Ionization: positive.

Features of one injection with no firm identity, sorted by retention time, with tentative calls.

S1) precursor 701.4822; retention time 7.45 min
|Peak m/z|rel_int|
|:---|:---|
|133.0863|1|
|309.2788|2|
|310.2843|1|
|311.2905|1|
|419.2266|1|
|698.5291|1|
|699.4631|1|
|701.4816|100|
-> [M+Na]+ of C36H70O11; a weak lead is CCCCCCCCC=CCCCCCCCC(=O)OCCOCCOCCOCCOCCOCCOCCOCCOCCO or something close to it.
Annotated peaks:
  309.2788 C20H37O2+
  419.2266 C20H35O9+
  701.4816 C36H70NaO11+ precursor
Candidates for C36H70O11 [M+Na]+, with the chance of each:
  CCCCCCCCC=CCCCCCCCC(=O)OCCOCCOCCOCCOCCOCCOCCOCCOCCO, p=0.63
  not listed, p=0.37

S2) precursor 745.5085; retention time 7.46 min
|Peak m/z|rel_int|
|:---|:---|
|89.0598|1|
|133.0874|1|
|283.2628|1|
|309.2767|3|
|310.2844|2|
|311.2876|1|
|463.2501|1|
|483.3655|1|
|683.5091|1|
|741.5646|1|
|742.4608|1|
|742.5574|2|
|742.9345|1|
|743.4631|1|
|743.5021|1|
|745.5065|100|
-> Ion formula probably C38H74NaO12+. A better scan would help confirm this.

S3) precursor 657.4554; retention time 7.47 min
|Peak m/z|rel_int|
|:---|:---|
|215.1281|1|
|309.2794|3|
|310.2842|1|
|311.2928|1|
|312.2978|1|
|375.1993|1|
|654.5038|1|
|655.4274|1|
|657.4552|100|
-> [M+Na]+ of C34H66O10; a weak lead is CCCCCCCCC=CCCCCCCCC(=O)OCCOCCOCCOCCOCCOCCOCCOCCO or something close to it.
Annotated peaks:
  215.1281 C11H19O4+
  309.2794 C20H37O2+
  311.2928 C20H39O2+
  657.4552 C34H66NaO10+ precursor
Candidates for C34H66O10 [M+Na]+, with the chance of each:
  CCCCCCCCC=CCCCCCCCC(=O)OCCOCCOCCOCCOCCOCCOCCOCCO, p=0.68
  not listed, p=0.32

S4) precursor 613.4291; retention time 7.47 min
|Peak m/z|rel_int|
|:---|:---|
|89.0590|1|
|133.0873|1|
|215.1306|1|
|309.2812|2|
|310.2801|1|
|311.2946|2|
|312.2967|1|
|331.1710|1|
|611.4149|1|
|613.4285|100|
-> Ion formula C32H62NaO9+; adduct and structure open. A better scan would help confirm this.

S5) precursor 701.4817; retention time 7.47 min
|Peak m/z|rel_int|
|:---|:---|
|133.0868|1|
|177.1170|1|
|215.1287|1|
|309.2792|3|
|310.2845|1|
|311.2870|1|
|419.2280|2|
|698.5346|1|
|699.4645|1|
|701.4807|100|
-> [M+Na]+ of C36H70O11; a weak lead is CCCCCCCCC=CCCCCCCCC(=O)OCCOCCOCCOCCOCCOCCOCCOCCOCCO or something close to it.

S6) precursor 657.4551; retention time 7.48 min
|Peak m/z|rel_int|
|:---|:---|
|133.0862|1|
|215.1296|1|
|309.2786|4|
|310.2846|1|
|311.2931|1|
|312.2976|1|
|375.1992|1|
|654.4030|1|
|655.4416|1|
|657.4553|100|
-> [M+Na]+ of C34H66O10; a weak lead is CCCCCCCCC=CCCCCCCCC(=O)OCCOCCOCCOCCOCCOCCOCCOCCO or something close to it.
Annotated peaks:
  309.2786 C20H37O2+
  311.2931 C20H39O2+
  657.4553 C34H66NaO10+ precursor
Candidates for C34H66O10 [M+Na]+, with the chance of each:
  CCCCCCCCC=CCCCCCCCC(=O)OCCOCCOCCOCCOCCOCCOCCOCCO, p=0.69
  not listed, p=0.31

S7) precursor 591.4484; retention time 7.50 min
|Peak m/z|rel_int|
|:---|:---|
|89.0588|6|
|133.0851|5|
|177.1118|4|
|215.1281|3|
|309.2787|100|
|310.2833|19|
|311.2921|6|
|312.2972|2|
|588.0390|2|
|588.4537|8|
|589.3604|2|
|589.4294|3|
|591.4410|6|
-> Likely formula C32H62O9 ([M+H]+, ion C32H63O9+). Class: Fatty Acyls.
Annotated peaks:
  309.2787 C20H37O2+
  591.4410 C32H63O9+ precursor
Candidates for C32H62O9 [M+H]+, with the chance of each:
  CCCCCCCCC=CCCCCCCCC(=O)OCCOCCOCCOCCOCCOCCOCCO (in silico), p=0.18
  not listed, p=0.82

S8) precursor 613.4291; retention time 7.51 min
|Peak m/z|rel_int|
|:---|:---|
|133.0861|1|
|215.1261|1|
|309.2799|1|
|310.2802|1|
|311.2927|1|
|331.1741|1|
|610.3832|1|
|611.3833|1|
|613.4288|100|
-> Ion formula C32H62NaO9+; adduct and structure open. A better scan would help confirm this.

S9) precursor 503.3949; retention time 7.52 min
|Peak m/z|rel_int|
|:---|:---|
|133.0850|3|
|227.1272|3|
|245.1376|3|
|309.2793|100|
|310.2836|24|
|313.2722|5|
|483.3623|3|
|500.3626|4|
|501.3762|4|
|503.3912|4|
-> Likely formula C28H54O7 ([M+H]+, ion C28H55O7+). Class: Fatty Acyls.
Annotated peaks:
  309.2793 C20H37O2+
  313.2722 C19H37O3+
  503.3912 C28H55O7+ precursor

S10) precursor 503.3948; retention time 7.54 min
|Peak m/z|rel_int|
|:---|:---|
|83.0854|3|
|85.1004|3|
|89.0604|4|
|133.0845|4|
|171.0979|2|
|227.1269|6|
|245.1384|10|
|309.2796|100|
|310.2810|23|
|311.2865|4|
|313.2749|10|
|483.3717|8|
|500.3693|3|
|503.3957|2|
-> Likely formula C28H54O7 ([M+H]+, ion C28H55O7+).
Annotated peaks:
  227.1269 C12H19O4+
  245.1384 C12H21O5+
  309.2796 C20H37O2+
  503.3957 C28H55O7+ precursor

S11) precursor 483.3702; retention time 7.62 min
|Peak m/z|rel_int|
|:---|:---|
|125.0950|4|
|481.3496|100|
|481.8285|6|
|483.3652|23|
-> Ion formula probably C28H51O6+. A better scan would help confirm this.

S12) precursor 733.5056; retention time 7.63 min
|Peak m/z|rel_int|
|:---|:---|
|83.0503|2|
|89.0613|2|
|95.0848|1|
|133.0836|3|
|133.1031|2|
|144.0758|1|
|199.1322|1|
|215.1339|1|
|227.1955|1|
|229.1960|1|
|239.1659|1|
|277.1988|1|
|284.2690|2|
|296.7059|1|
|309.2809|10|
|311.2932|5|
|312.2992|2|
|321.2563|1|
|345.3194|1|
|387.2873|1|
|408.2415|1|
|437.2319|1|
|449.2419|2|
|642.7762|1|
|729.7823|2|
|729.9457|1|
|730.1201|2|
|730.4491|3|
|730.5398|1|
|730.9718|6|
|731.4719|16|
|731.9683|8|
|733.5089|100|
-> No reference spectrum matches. No confident formula. Fragments with one fitting formula: 144.0758 C5H10N3O2+, 95.0848 C7H11+.

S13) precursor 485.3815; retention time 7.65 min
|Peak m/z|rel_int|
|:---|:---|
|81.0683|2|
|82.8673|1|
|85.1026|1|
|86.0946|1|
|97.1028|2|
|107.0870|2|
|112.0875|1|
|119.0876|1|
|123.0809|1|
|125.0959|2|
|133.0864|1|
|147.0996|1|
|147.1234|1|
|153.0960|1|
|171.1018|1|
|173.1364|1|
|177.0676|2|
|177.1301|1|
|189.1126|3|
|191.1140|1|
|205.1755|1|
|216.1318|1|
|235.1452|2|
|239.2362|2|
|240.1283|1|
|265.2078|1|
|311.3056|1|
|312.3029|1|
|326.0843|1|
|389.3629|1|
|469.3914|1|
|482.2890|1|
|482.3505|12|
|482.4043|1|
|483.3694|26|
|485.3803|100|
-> Ion formula probably C26H54NaO6+. A better scan would help confirm this.

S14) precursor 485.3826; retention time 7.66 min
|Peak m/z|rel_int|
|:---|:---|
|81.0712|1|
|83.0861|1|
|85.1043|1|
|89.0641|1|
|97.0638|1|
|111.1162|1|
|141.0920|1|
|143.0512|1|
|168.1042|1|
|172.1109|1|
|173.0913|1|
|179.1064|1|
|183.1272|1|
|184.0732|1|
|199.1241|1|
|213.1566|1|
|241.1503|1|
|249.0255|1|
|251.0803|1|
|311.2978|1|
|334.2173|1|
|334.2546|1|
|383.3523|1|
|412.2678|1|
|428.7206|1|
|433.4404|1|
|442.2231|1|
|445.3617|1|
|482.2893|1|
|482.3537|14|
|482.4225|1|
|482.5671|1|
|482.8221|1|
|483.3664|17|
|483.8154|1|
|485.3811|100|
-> Ion formula probably C26H54NaO6+. A better scan would help confirm this.

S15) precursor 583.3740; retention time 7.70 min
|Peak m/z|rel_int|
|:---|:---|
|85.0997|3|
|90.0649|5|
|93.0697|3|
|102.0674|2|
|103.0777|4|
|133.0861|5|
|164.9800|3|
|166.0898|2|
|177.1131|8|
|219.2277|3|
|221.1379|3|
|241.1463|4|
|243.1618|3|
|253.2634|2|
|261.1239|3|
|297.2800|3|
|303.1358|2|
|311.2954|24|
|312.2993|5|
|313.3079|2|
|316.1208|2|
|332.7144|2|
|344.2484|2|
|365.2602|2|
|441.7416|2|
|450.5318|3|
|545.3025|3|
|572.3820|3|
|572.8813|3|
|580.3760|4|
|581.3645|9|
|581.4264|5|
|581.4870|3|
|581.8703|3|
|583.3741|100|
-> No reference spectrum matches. No confident formula. Fragments with one fitting formula: 93.0697 C7H9+.

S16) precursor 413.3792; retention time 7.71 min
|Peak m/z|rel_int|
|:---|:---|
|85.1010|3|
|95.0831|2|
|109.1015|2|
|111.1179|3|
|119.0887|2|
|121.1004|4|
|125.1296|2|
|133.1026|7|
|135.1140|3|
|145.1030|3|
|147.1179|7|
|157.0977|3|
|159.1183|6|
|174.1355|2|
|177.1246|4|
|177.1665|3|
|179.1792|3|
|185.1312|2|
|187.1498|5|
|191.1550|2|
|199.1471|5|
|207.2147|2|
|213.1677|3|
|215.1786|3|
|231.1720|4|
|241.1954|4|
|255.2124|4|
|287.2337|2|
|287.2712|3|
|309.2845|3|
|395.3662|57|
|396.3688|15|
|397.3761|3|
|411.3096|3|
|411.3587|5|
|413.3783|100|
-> Ion formula probably C29H49O+.
Annotated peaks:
  85.1010 C6H13+
  109.1015 C8H13+
  121.1004 C9H13+
  179.1792 C13H23+
  199.1471 C15H19+
  215.1786 C16H23+
  241.1954 C18H25+
  395.3662 C29H47+
  413.3783 C29H49O+ precursor
